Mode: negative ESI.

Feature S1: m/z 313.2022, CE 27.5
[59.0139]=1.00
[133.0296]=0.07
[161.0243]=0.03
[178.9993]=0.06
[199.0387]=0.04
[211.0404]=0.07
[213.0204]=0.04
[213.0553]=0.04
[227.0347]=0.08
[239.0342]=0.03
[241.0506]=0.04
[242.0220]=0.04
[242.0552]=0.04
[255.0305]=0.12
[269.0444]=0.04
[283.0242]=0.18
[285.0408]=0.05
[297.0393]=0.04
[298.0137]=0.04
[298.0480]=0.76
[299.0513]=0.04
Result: Tentative composition C17H29O5-.

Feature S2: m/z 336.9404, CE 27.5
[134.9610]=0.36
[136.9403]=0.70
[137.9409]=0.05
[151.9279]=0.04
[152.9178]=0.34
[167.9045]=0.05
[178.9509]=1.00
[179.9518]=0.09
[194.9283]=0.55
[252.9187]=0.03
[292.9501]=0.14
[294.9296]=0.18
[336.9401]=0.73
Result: Likely inorganic or metal-containing ion.

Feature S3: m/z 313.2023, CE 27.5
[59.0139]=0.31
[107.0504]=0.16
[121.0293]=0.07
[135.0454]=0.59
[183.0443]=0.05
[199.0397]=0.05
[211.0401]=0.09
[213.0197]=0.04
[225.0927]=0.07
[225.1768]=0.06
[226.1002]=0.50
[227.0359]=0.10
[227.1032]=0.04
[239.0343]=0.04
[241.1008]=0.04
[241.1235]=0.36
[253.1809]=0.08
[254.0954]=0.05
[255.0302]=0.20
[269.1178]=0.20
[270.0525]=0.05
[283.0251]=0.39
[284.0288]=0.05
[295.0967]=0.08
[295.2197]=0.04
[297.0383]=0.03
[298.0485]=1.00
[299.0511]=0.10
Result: The ion is C17H29O5-.

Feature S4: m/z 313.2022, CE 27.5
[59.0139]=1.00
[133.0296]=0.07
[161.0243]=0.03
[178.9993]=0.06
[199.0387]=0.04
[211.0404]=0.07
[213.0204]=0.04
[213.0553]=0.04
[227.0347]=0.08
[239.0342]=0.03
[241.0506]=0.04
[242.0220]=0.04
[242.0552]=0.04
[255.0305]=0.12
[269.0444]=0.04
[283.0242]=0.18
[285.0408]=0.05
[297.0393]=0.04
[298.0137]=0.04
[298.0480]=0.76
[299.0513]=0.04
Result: Tentative composition C17H29O5-.

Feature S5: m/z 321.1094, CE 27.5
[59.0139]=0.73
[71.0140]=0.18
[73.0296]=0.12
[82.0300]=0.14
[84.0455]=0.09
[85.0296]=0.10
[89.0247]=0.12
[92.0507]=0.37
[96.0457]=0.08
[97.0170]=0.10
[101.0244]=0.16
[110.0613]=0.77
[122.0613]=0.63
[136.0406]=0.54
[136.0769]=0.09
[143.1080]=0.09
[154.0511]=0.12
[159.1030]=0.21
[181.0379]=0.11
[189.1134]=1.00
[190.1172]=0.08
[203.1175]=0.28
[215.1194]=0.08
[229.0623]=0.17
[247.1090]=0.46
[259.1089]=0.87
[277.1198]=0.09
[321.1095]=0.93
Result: Ion C15H17N2O6-, likely [M-H]- of C15H18N2O6; structure open.
Annotated peaks: 59.0139 C2H3O2- | 71.0140 C3H3O2- | 73.0296 C3H5O2- | 82.0300 C4H4NO- | 84.0455 C4H6NO- | 85.0296 C4H5O2- | 89.0247 C3H5O3- | 92.0507 C6H6N- | 96.0457 C5H6NO- | 97.0170 C4H3NO2-• | 101.0244 C4H5O3- | 110.0613 C6H8NO- | 122.0613 C7H8NO- | 136.0406 C7H6NO2- | 136.0769 C8H10NO- | 154.0511 C7H8NO3- | 181.0379 C8H7NO4-• | 215.1194 C13H15N2O- | 229.0623 C12H9N2O3- | 247.1090 C13H15N2O3- | 259.1089 C14H15N2O3- | 277.1198 C14H17N2O4- | 321.1095 precursor

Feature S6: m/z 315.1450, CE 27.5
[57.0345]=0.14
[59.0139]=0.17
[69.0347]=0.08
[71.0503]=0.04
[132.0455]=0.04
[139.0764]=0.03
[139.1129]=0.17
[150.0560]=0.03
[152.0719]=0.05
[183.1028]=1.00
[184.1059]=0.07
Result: Ion C15H23O7-, likely [M-H]- of C15H24O7; structure open.
Annotated peaks: 57.0345 C3H5O- | 59.0139 C2H3O2- | 69.0347 C4H5O- | 139.1129 C9H15O- | 183.1028 C10H15O3-

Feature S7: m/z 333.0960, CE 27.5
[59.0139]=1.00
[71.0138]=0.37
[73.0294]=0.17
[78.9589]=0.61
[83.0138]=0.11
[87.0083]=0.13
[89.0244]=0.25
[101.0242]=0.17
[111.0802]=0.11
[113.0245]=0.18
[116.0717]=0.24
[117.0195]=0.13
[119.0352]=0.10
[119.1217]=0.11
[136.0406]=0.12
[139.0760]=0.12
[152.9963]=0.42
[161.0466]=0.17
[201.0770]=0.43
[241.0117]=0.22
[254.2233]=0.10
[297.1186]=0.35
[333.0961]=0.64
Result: Tentative formulas, best first: C10H22O10P-, score 0.73. Assuming C10H22O10P-: main product ions: 201.0770 C9H13O5-, 161.0466 C6H9O5-, 152.9963 C3H6O5P-, 139.0760 C8H11O2-, 119.0352 C4H7O4-, 117.0195 C4H5O4-, 113.0245 C5H5O3-, 101.0242 C4H5O3-, 89.0244 C3H5O3-, 87.0083 C3H3O3-, 83.0138 C4H3O2-, 78.9589 O3P-, 73.0294 C3H5O2-, 71.0138 C3H3O2-, 59.0139 C2H3O2-.

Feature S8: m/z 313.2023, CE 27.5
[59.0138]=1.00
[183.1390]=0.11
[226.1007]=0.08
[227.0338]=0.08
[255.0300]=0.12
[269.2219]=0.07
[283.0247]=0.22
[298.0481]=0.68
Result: Tentative composition C17H29O5-.
Annotated peaks: 59.0138 C2H3O2- | 183.1390 C11H19O2-

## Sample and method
Study organism: Amorpha fruticosa
Instrument: Q Exactive
Dataset: Reference metabolome of Amorpha fruticosa, several tissues, redundant spectra removed
